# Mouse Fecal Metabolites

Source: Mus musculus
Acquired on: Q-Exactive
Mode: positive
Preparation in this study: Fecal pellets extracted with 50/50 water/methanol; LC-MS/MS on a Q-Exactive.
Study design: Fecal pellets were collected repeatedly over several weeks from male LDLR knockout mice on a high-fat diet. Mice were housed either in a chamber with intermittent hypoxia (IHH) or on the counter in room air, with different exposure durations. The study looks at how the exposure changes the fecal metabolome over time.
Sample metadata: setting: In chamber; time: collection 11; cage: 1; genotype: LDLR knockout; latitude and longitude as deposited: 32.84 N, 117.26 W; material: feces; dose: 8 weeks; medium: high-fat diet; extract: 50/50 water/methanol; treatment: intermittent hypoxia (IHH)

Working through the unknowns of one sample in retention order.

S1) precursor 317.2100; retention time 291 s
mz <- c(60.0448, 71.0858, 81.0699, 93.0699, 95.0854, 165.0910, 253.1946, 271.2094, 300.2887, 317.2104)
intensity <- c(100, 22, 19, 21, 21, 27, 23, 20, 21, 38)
Likely formula C20H28O3 ([M+H]+, ion C20H29O3+).
Assigned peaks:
- m/z 71.0858 C5H11+
- m/z 81.0699 C6H9+
- m/z 93.0699 C7H9+
- m/z 95.0854 C7H11+
- m/z 165.0910 C10H13O2+
- m/z 253.1946 C19H25+ (loss of CH2O2 + H2O)
- m/z 317.2104 precursor
Structure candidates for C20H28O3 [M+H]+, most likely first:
- CC(C)(O)c1ccc2c(c1)CCC1C(C)(C(=O)O)CCCC21C (19%)
- CC(C)c1ccc2c(c1)C(O)CC1C(C)(C(=O)O)CCCC21C (13%)
- hydroxyretinoate, CC(C=CC1=C(C)C(O)CCC1(C)C)=CC=CC(C)=CC(=O)O (8%)
- 12-hydroxy-kaura-9(11),16-dien-18-oic acid, C=C1CC23CCC4C(C)(C(=O)O)CCCC4(C)C2=CC(O)C1C3 (8%)
- CC1(C(=O)O)CCCC2(C)C3=CCC4CC3(C=C4CO)CCC12 (4%)
- other (48%)

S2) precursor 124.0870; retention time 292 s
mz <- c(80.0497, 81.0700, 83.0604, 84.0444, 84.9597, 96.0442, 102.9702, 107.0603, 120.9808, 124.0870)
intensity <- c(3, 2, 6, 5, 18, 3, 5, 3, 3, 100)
Ion formula C6H10N3+; adduct and structure open. A better scan would help confirm this.

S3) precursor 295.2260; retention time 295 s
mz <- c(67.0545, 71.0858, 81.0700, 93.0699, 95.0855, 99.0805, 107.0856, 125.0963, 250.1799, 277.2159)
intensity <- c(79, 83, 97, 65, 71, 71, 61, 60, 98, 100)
Ion formula C18H31O3+; adduct and structure open. A better scan would help confirm this.
Assigned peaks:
- m/z 67.0545 C5H7+
- m/z 71.0858 C5H11+
- m/z 81.0700 C6H9+
- m/z 93.0699 C7H9+
- m/z 95.0855 C7H11+
- m/z 99.0805 C6H11O+
- m/z 107.0856 C8H11+
- m/z 125.0963 C8H13O+
- m/z 277.2159 C18H29O2+ (loss of H2O)

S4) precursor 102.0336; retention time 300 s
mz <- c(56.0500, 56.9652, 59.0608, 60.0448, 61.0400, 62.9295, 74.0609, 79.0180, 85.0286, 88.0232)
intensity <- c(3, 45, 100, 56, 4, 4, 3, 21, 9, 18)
No formula scored well. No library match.

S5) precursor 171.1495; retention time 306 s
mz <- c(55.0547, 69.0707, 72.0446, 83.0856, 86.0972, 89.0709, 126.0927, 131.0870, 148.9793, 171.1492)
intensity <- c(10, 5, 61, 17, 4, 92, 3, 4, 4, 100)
Likely formula C9H18N2O ([M+H]+, ion C9H19N2O+).
Assigned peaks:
- m/z 55.0547 C4H7+
- m/z 69.0707 C5H9+
- m/z 72.0446 C3H6NO+ (loss of C6H13N)
- m/z 83.0856 C6H11+ (loss of C3H8N2O)
- m/z 86.0972 C5H12N+ (loss of C4H7NO)
- m/z 89.0709 C3H9N2O+ (loss of C6H10)
- m/z 171.1492 precursor
Structure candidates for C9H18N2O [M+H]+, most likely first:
- 3-Cyclohexyl-1,1-dimethylurea, CN(C)C(=O)NC1CCCCC1 (16%)
- other (84%)

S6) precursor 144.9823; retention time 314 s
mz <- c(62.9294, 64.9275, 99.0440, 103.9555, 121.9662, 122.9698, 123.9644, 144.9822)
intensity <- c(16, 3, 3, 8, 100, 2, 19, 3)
Reads as inorganic or metal-containing ion.

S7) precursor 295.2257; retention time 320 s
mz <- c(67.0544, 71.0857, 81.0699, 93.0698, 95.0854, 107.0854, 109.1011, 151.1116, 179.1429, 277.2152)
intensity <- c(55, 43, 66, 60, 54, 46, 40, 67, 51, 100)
Likely formula C18H30O3 ([M+H]+, ion C18H31O3+). Class: Fatty Acyls.
Assigned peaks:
- m/z 67.0544 C5H7+
- m/z 71.0857 C5H11+
- m/z 81.0699 C6H9+
- m/z 93.0698 C7H9+
- m/z 95.0854 C7H11+
- m/z 107.0854 C8H11+
- m/z 109.1011 C8H13+
- m/z 151.1116 C10H15O+
- m/z 179.1429 C12H19O+
- m/z 277.2152 C18H29O2+ (loss of H2O)

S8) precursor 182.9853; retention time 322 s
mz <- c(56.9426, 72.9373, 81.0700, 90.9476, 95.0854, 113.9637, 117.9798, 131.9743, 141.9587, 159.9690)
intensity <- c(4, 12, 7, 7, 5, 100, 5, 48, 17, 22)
Reads as inorganic or metal-containing ion.

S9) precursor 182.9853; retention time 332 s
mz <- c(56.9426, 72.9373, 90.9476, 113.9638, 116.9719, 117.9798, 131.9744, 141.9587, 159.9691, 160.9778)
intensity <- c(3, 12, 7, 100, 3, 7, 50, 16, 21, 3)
Reads as inorganic or metal-containing ion.

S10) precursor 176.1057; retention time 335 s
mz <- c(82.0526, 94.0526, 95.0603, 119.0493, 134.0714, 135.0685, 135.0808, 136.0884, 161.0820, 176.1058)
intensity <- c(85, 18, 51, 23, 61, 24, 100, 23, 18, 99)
Best ion formula, uncertain: C11H14NO+. This spectrum alone may not be enough to confirm it.
Assigned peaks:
- m/z 119.0493 C8H7O+ (loss of C3H7N)
- m/z 134.0714 C9H10O+•
- m/z 135.0685 C8H9NO+•
- m/z 135.0808 C9H11O+ (loss of C2H3N)
- m/z 136.0884 C9H12O+•
- m/z 176.1058 precursor

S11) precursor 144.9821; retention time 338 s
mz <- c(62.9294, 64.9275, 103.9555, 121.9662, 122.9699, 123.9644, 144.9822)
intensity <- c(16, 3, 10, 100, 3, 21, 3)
Reads as inorganic or metal-containing ion.

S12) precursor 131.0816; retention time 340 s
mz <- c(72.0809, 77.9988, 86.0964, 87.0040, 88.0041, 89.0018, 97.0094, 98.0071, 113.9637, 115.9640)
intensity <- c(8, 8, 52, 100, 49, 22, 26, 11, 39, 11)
Best ion formula, uncertain: C5H11N2O2+. Another ion of the same compound would help confirm this. Some main peaks are unassigned, so the spectrum may be mixed.

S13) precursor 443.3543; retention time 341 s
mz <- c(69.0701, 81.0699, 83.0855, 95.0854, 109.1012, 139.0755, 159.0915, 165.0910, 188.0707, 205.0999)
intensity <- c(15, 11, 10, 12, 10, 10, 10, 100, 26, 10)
Ion formula C29H47O3+; adduct and structure open. Class: Prenol lipids. A better scan would help confirm this.
Assigned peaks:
- m/z 69.0701 C5H9+
- m/z 81.0699 C6H9+
- m/z 83.0855 C6H11+
- m/z 95.0854 C7H11+
- m/z 109.1012 C8H13+
- m/z 139.0755 C8H11O2+
- m/z 165.0910 C10H13O2+
- m/z 205.0999 C16H13+

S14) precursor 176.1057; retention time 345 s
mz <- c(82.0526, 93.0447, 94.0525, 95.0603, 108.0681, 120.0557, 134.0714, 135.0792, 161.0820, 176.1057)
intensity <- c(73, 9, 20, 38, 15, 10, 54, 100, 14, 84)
Best ion formula, uncertain: C11H14NO+. This spectrum alone may not be enough to confirm it.

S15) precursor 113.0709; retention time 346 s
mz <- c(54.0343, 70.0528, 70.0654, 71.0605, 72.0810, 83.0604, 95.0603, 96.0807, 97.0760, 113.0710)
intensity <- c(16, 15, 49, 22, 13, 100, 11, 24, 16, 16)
Likely formula C5H8N2O ([M+H]+, ion C5H9N2O+).
Assigned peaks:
- m/z 54.0343 C3H4N+ (loss of C2H5NO)
- m/z 70.0654 C4H8N+ (loss of HNCO)
- m/z 71.0605 C3H7N2+ (loss of C2H2O)
- m/z 83.0604 C4H7N2+ (loss of CH2O)
- m/z 95.0603 C5H7N2+ (loss of H2O)
- m/z 113.0710 precursor
